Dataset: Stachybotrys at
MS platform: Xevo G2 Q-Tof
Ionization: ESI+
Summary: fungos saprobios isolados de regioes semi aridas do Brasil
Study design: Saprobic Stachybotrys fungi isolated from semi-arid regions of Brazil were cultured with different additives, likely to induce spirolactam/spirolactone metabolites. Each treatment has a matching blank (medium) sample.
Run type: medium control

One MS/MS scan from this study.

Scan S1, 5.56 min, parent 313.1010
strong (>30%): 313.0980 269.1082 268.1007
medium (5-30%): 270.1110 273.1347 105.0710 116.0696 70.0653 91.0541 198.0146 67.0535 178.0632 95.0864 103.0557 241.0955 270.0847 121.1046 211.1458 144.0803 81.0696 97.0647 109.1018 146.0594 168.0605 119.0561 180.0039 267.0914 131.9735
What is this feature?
Neutral losses: CO2 to 269.1082, CH2O2 to 267.0914. By mass alone: 144.0803 C10H10N+, 116.0696 C5H10NO2+, 109.1018 C8H13+, 95.0864 C7H11+, 91.0541 C7H7+, 81.0696 C6H9+, 70.0653 C4H8N+, 67.0535 C5H7+. Possible markers: 91.0541 (benzyl or tropylium), 70.0653 (proline immonium). Formula: undetermined. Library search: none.
